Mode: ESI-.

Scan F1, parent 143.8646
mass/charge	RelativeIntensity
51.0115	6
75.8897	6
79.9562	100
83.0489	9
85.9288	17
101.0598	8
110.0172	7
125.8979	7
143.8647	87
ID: Reads as inorganic or metal-containing ion. tR 117 s. Energy setting: 30.

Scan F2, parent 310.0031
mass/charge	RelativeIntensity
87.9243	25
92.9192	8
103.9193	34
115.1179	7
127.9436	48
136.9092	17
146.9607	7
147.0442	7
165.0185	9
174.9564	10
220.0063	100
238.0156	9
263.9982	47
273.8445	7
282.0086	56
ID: Reads as inorganic or metal-containing ion. tR 105 s. Energy setting: 30.

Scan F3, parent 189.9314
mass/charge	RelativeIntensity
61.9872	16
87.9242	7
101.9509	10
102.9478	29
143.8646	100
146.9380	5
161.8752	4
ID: Reads as inorganic or metal-containing ion. The spectrum may be mixed. tR 108 s. Energy setting: 30.

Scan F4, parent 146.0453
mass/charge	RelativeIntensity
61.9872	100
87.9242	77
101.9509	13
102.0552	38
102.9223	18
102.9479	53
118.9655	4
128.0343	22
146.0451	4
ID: Mass differences fit CO2 to 102.0552. No formula scored well. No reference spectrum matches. The spectrum may be mixed. tR 104 s. Energy setting: 30.

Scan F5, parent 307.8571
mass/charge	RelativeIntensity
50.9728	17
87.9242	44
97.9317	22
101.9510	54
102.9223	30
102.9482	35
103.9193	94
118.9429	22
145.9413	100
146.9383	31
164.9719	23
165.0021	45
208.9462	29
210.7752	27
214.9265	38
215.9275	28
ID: Reads as inorganic or metal-containing ion. tR 115 s. Energy setting: 30.

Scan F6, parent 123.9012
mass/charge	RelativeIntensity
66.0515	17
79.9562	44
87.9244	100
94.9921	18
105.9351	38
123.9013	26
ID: Reads as inorganic or metal-containing ion. tR 113 s. Energy setting: 30.

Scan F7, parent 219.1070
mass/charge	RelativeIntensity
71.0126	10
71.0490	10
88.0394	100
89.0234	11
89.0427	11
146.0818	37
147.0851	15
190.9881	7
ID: Likely pantothenic acid, CC(C)(CO)C(O)C(=O)NCCC(=O)O (C9H17NO5, [M-H]-). What was isolated is the M+1 isotope of that ion. The spectrum may be mixed. tR 109 s. Energy setting: 30.

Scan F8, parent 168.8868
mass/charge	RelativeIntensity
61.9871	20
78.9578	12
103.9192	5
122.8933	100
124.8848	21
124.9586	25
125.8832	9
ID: Reads as inorganic or metal-containing ion. The spectrum may be mixed. tR 111 s. Energy setting: 30.

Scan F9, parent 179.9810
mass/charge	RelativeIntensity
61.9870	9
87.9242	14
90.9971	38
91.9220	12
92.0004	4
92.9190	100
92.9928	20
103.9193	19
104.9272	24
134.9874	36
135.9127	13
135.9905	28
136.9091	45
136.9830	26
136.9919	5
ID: Reads as inorganic or metal-containing ion. The spectrum may be mixed. tR 115 s. Energy setting: 30.

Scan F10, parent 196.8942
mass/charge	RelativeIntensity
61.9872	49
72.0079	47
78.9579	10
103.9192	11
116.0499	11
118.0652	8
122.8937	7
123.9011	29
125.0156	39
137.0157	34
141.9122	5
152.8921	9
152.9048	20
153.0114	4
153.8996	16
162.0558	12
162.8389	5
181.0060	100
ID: Reads as inorganic or metal-containing ion. This scan alone may not settle the call. tR 119 s. Energy setting: 30.

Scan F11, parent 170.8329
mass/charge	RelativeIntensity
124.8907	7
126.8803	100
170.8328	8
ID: Reads as inorganic or metal-containing ion. The spectrum may be mixed. tR 104 s. Energy setting: 30.

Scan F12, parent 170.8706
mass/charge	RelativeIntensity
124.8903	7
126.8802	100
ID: Reads as inorganic or metal-containing ion. tR 105 s. Energy setting: 30.

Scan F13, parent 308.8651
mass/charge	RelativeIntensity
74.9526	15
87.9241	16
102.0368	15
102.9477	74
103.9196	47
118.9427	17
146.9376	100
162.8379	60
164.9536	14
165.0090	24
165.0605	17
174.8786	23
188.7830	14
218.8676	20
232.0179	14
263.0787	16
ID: Reads as inorganic or metal-containing ion. tR 112 s. Energy setting: 30.

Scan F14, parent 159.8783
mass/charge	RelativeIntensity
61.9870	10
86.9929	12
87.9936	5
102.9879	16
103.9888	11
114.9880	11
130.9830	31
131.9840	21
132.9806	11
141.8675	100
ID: Reads as inorganic or metal-containing ion. tR 114 s. Energy setting: 30.

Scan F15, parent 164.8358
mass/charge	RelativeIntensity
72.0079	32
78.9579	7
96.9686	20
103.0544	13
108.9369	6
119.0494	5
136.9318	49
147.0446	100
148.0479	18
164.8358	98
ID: Reads as inorganic or metal-containing ion. The spectrum may be mixed. tR 102 s. Energy setting: 30.

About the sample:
Organism or sample type: Homo sapiens
Instrument: Thermo Q Exactive Orbitrap
Method: negative mode, reversed phase
Time: 24 h
Strain: T24 bladder cancer cell line
Treatment: normoxia (control)
Material: cultured cells
This injection: sample source: T24 cells
Data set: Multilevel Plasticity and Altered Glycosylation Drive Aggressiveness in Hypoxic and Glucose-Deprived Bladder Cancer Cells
